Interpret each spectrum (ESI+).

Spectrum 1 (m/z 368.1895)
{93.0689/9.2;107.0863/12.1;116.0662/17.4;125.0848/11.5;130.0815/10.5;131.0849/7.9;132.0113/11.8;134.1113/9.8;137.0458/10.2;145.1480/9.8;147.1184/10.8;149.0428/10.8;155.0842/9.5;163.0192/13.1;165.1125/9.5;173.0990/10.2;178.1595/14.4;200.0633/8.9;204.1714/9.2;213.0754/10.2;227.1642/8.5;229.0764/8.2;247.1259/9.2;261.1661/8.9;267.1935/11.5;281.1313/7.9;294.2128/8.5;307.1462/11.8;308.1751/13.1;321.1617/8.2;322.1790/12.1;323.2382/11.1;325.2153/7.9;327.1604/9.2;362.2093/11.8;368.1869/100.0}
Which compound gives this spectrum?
The ion is C19H30NO4S+. This scan alone may not settle the call. Observed at 4.4 min.

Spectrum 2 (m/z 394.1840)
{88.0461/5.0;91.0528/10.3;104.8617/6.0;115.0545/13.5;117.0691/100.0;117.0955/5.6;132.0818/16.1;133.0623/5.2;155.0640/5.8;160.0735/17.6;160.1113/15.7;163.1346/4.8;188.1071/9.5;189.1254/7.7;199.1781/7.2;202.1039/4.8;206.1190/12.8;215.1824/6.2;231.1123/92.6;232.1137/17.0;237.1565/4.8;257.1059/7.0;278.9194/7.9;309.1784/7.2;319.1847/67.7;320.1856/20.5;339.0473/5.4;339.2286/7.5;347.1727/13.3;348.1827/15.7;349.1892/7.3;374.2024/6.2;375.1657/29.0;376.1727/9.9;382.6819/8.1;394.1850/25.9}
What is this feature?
Fragments with one fitting formula: 160.1113 C11H14N+, 117.0691 C9H9+, 115.0545 C9H7+. Observed at 4.3 min.

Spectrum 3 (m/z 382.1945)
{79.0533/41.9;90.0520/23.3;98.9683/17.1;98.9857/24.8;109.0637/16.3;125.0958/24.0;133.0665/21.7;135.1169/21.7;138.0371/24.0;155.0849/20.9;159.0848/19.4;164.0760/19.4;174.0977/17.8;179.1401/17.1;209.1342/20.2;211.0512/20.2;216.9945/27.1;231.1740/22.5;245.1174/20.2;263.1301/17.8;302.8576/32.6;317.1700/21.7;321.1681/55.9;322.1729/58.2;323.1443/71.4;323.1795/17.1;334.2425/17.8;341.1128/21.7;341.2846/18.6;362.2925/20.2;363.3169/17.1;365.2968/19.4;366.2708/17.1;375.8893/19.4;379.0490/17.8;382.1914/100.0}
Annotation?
Ion formula probably C22H25FN3O2+. This scan alone may not settle the call. Observed at 4.6 min.

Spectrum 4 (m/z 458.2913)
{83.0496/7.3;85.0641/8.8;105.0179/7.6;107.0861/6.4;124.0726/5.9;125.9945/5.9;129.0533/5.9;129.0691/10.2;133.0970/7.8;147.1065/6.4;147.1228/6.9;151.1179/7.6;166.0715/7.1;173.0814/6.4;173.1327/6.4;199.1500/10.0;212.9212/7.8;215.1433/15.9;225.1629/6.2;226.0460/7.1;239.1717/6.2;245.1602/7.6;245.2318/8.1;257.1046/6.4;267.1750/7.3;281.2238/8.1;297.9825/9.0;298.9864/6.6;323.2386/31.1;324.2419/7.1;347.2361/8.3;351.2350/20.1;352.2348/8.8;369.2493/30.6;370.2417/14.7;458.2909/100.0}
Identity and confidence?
Fragments with one fitting formula: 173.1327 C13H17+, 147.1228 C5H15N4O+, 129.0691 C10H9+, 107.0861 C8H11+, 105.0179 C3H5O4+, 83.0496 C5H7O+. Observed at 4.4 min.

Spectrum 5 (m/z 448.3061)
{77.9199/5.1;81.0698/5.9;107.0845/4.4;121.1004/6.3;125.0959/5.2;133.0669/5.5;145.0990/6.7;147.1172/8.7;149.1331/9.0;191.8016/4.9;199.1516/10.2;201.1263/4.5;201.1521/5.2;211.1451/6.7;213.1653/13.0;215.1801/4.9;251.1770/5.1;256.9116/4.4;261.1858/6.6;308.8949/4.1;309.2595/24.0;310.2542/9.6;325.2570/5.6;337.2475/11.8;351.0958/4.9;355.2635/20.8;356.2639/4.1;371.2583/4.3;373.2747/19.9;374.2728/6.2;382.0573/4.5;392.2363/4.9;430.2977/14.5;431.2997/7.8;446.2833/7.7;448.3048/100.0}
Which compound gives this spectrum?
The ion is C26H42NO5+. Observed at 4.5 min.

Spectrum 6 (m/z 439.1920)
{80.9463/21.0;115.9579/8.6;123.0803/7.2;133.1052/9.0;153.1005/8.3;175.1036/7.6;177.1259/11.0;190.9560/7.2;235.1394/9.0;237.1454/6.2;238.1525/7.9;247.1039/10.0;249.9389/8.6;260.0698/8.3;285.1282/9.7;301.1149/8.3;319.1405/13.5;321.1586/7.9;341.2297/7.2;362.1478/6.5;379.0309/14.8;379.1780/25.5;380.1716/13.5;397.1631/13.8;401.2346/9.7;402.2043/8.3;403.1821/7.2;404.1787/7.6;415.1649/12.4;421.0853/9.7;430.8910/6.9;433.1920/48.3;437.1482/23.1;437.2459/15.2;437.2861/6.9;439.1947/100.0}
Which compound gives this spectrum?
Ion formula probably C20H32NaO9+. This scan alone may not settle the call. Observed at 4.3 min.

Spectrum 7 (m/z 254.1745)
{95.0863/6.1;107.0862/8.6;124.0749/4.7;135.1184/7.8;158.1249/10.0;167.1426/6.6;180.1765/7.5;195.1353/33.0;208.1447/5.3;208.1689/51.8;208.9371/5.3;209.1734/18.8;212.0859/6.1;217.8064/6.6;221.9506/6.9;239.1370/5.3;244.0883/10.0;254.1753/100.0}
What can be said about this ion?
Ion formula probably C14H24NO3+. Observed at 4.5 min.

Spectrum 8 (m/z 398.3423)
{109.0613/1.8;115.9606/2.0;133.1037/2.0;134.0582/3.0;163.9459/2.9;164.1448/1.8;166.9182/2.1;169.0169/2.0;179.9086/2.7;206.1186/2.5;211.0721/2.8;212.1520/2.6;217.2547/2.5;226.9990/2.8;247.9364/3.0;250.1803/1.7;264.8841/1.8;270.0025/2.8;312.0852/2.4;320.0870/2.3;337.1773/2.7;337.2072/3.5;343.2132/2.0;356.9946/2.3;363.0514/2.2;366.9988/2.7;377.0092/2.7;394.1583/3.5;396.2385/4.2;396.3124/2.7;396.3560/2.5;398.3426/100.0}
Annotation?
Ion formula probably C27H44NO+. This scan alone may not settle the call. Observed at 4.4 min.

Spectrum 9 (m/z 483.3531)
{104.1043/9.3;117.0901/100.0 "C6H13O2+";147.0455/6.7;161.0980/7.6;164.1089/9.3;175.1336/25.6 "C9H19O3+";176.1334/8.7;184.0740/16.0;199.1368/12.4;233.1736/16.9 "C12H25O4+";234.1825/7.0;237.0523/6.2;241.0909/7.3 "C8H17O8+";269.1874/6.5;271.1870/10.4;291.2139/5.9;293.0252/5.9;298.8558/7.6;309.1823/7.0;313.2831/7.9;321.1562/5.9;353.2089/8.7;379.2606/7.6;389.0581/5.1;405.3130/5.1;408.2817/15.7;410.1220/7.9;419.7328/7.0;426.2953/9.0;464.1465/5.6;468.3215/5.6;477.1958/6.5;480.2713/11.5;481.1613/7.0;481.2630/19.1;483.3556/24.4 "C24H51O9+ precursor"}
Annotation?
Likely PPG (8), CC(O)COC(C)COC(C)COC(C)COC(C)COC(C)COC(C)COC(C)CO (C24H50O9, [M+H]+). Class: Organooxygen compounds. Confidence 0.82. Observed at 4.3 min.
Structure candidates for C24H50O9 [M+H]+, most likely first: PPG (8), CC(O)COC(C)COC(C)COC(C)COC(C)COC(C)COC(C)COC(C)CO 82%; CC(O)COC(C)COC(C)COC(C)COCC(C)OCC(C)OCC(C)OCC(C)O 3%; something else 15%

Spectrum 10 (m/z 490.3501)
{100.0747/6.4 "C5H10NO+";103.9851/5.6;126.0926/7.0;135.0740/7.2;140.1093/6.0;159.1166/5.4 "C12H15+";161.1303/14.1;165.0830/5.6;178.1282/12.4;185.1314/5.4 "C14H17+";189.1684/5.8;215.0531/5.4;228.1626/7.5;248.0670/5.6;255.2085/10.6;256.1619/5.8;273.2222/17.6 "C19H29O+";279.1176/10.1;341.0298/6.6;367.1167/5.6;383.2997/20.5;410.2146/5.8;412.3329/13.5 "C28H44O2+•";413.3250/6.2 "C24H45O5+";428.3082/5.6;428.3407/8.1;430.3299/100.0 "C27H44NO3+";431.3348/23.4;432.3423/9.9;466.9968/5.6;467.9809/8.9;472.3400/18.6 "C29H46NO4+";473.3395/9.1;487.3289/10.8;488.2659/5.6;490.3513/85.3 "C29H48NO5+ precursor"}
Best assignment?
The ion is C29H48NO5+. This scan alone may not settle the call. Confidence 0.94. Observed at 4.4 min.
Structure candidates for C29H47NO5 [M+H]+, most likely first: CC(=O)OC1CC2C3CCC4C(=O)C(O)CCC4(C)C3CCC2(C)C1C(C)C1NCC(C)CC1O 7%; CC(=O)OC1CC(CO)CNC12OC1CC3C4CCC5CC(O)CCC5(C)C4CCC3(C)C1C2C (in silico) 3%; something else 90%

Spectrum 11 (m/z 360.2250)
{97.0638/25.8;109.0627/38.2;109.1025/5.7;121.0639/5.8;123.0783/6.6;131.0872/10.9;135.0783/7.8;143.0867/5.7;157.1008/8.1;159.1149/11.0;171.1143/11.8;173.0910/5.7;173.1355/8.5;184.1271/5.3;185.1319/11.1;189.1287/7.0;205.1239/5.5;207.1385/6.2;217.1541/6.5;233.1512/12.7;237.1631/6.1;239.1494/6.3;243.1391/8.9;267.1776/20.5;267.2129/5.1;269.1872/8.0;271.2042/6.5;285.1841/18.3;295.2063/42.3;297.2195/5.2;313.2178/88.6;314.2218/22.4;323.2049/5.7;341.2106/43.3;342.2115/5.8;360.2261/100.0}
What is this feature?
Fragments with one fitting formula: 173.0910 C7H13N2O3+, 157.1008 C12H13+. Observed at 4.2 min.

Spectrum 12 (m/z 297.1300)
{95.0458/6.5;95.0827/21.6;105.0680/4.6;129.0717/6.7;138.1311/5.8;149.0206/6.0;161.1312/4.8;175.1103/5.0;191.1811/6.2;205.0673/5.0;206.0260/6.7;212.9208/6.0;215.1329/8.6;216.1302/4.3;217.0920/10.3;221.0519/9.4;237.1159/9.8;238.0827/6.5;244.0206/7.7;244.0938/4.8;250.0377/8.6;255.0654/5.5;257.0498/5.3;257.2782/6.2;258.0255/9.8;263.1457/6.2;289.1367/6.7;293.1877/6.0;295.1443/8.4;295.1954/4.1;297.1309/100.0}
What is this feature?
The ion is C13H22NaO6+. This scan alone may not settle the call. Observed at 4.2 min.

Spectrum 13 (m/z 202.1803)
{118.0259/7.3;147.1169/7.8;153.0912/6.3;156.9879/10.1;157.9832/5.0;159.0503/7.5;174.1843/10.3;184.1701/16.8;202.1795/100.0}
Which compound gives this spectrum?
Likely formula C11H23NO2 ([M+H]+, ion C11H24NO2+). Observed at 4.3 min.

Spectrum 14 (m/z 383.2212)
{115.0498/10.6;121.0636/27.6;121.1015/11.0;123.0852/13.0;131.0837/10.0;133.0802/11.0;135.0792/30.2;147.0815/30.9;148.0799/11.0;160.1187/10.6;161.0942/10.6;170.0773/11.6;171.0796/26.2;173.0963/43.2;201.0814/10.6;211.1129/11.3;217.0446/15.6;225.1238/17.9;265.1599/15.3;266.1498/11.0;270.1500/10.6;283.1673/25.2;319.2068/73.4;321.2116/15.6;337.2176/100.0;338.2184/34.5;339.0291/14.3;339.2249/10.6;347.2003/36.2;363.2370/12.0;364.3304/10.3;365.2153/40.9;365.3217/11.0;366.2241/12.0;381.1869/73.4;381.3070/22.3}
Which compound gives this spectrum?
The ion is C24H31O4+. Observed at 4.5 min.

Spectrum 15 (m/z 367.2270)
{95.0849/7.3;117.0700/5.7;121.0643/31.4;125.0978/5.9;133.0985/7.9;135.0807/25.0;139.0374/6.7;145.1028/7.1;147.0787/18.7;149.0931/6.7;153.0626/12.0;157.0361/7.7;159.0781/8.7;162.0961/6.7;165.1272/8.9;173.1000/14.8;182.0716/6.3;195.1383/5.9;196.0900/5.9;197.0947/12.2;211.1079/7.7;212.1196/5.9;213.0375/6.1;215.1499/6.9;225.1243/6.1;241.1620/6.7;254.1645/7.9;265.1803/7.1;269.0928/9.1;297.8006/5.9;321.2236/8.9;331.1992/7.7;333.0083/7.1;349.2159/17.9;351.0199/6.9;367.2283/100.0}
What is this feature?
The ion is C24H31O3+. Observed at 4.6 min.

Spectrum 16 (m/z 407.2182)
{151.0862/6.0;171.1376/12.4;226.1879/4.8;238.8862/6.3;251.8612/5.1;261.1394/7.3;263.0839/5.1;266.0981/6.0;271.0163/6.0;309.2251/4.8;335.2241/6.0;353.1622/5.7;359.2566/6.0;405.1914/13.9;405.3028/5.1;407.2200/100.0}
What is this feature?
The ion is C24H32NaO4+. This ion alone may not settle the call. Observed at 4.6 min.

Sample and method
Source: Homo sapiens
Acquired on: maXis
Study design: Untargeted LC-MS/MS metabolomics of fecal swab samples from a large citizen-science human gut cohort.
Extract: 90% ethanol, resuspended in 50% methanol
Clinical group: unhealthy (not otherwise specified)
Material: feces
Title: AmericanGut3K dataset
Tags: Fecal
